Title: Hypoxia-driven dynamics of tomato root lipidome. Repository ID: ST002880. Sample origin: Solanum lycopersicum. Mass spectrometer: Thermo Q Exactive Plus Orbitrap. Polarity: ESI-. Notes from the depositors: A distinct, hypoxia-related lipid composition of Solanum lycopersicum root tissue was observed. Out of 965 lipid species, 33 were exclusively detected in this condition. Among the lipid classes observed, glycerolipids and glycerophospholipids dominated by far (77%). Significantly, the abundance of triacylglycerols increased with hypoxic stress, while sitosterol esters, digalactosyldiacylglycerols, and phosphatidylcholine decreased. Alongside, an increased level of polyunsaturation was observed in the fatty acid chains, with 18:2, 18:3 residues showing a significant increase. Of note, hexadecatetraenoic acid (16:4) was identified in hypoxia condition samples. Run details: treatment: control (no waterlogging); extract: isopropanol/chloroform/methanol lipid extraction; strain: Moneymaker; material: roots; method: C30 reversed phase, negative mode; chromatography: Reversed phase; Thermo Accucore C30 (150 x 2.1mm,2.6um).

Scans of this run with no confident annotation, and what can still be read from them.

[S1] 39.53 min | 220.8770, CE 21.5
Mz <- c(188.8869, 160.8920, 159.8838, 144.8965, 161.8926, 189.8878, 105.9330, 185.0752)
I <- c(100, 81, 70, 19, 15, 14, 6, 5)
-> Likely inorganic or metal-containing ion.

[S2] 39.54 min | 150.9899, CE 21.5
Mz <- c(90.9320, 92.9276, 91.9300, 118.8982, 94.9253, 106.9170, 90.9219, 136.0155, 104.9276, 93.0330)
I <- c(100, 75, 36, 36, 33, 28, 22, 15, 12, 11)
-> Likely inorganic or metal-containing ion. The spectrum may be mixed.

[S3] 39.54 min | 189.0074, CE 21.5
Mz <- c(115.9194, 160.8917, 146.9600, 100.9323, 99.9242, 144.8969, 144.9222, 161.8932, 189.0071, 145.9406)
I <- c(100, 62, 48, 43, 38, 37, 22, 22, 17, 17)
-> Likely inorganic or metal-containing ion. The spectrum may be mixed.

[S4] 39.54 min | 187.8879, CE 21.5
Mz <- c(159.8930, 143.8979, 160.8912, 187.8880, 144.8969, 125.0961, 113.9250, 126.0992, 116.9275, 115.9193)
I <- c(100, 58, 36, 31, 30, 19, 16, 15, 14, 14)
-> Likely inorganic or metal-containing ion. The spectrum may be mixed.

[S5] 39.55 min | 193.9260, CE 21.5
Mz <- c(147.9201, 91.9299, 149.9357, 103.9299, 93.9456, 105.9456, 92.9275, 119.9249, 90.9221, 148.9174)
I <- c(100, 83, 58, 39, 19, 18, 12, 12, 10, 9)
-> Likely inorganic or metal-containing ion.

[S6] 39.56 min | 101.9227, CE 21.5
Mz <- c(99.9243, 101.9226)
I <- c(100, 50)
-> Likely inorganic or metal-containing ion. A better scan would help confirm this. The spectrum may be mixed.

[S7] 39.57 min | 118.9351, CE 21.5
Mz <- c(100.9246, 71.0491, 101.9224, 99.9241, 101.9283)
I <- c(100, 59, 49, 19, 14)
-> Likely inorganic or metal-containing ion. The spectrum may be mixed.

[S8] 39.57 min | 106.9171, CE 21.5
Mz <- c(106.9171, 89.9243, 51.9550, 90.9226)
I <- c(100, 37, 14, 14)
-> Likely inorganic or metal-containing ion. A better scan would help confirm this.

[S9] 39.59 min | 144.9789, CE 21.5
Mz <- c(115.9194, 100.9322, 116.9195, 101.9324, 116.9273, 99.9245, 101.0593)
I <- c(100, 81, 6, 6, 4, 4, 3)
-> Likely inorganic or metal-containing ion. The spectrum may be mixed.

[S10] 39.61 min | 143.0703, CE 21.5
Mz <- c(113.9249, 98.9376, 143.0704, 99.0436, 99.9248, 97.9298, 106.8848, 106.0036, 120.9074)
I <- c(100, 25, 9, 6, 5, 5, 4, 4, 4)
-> Likely inorganic or metal-containing ion. The spectrum may be mixed.

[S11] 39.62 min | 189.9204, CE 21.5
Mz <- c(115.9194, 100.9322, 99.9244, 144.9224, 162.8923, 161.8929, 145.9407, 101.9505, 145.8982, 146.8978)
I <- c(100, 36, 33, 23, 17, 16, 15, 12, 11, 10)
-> Likely inorganic or metal-containing ion.

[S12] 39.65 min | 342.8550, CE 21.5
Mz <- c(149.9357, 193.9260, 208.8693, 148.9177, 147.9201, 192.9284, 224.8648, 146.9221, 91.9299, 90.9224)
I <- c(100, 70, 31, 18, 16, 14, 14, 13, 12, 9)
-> Likely inorganic or metal-containing ion.

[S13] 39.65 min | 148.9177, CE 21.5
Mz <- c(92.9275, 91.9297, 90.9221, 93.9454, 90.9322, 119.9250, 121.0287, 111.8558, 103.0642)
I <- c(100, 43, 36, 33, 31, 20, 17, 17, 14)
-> Likely inorganic or metal-containing ion.

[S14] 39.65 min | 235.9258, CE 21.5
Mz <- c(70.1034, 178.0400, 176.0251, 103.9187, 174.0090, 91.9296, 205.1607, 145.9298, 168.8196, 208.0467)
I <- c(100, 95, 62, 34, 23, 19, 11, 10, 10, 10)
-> Likely inorganic or metal-containing ion. A better scan would help confirm this.

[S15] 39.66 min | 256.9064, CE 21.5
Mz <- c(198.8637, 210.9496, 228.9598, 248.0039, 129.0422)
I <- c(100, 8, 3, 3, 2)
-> Likely inorganic or metal-containing ion. A better scan would help confirm this.
